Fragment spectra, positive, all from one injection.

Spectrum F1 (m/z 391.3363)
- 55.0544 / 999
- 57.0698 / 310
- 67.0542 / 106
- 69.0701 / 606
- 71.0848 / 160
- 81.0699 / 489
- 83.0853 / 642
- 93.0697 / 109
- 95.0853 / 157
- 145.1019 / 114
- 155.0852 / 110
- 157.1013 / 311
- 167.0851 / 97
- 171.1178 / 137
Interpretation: Tentative composition C29H43+. This scan alone may not settle the call. Observed at 388 s.

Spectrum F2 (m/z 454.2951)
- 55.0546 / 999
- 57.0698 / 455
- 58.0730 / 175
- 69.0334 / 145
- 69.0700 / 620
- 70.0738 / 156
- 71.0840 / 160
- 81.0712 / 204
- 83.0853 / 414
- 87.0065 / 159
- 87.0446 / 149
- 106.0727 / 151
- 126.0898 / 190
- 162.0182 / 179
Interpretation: Tentative composition C28H40NO4+. Observed at 389 s.

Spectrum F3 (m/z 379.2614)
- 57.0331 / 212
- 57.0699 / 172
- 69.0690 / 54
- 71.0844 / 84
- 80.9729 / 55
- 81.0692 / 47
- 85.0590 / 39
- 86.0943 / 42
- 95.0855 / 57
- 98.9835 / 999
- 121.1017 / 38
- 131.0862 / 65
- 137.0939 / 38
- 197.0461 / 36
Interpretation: Tentative composition C19H40O5P+. Observed at 394 s.
Candidates, with the chance of each: bis(2-ethylhexoxy)phosphoryl propanoate, CCCCC(CC)COP(=O)(OCC(CC)CCCC)OC(=O)CC as [M+H]+ (0.15); 2,3-dihydroxypropyl bis(2-ethylhexyl) phosphate, CCCCC(CC)COP(=O)(OCC(O)CO)OCC(CC)CCCC as [M+H-H2O]+ (0.05); not listed (0.80)

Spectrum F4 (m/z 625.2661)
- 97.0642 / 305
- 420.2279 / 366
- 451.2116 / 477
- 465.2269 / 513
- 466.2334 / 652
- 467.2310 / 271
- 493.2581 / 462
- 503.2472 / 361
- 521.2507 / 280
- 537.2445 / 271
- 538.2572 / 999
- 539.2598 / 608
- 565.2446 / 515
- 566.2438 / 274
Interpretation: Losses from the precursor: C2H4O2 to 565.2446. Tentative composition C35H37N4O7+. Observed at 396 s.

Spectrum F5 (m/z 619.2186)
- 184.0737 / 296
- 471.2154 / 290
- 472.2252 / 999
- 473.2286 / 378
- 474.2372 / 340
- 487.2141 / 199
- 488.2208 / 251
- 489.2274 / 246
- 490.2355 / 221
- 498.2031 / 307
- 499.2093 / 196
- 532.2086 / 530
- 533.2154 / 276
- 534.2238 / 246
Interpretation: No confident formula. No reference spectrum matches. Observed at 397 s.

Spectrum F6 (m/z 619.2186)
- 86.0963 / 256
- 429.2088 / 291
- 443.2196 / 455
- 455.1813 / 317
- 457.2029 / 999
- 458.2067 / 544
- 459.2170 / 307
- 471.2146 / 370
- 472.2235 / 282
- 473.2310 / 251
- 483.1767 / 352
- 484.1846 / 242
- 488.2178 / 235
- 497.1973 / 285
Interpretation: Low-mass fragments fit 86.0963 C5H12N+. No confident formula. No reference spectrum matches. Observed at 397 s.

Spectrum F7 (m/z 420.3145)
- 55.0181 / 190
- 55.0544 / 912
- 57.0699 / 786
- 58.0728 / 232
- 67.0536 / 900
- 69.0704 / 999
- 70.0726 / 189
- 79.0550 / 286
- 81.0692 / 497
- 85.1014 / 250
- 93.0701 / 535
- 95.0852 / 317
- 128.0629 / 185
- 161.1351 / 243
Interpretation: Composition C22H46NO4S+; not identified further. This scan alone may not settle the call. Observed at 397 s.

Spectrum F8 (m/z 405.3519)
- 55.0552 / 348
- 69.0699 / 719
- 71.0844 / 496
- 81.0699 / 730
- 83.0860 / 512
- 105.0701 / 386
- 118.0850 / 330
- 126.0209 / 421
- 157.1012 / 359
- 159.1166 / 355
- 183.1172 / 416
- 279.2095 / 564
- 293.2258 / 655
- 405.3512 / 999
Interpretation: Low-mass fragments fit 157.1012 C12H13+, 105.0701 C8H9+, 83.0860 C6H11+, 81.0699 C6H9+, 69.0699 C5H9+. No confident formula. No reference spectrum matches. Observed at 398 s.

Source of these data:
Organism or sample type: Tunicata
Mass spectrometer: 6545 Q-TOF LC/MS
Preparation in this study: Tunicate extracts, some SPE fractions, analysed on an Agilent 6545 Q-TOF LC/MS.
Sample metadata: method: Agilent 6545 Q-TOF LC/MS; material: tunicate
Data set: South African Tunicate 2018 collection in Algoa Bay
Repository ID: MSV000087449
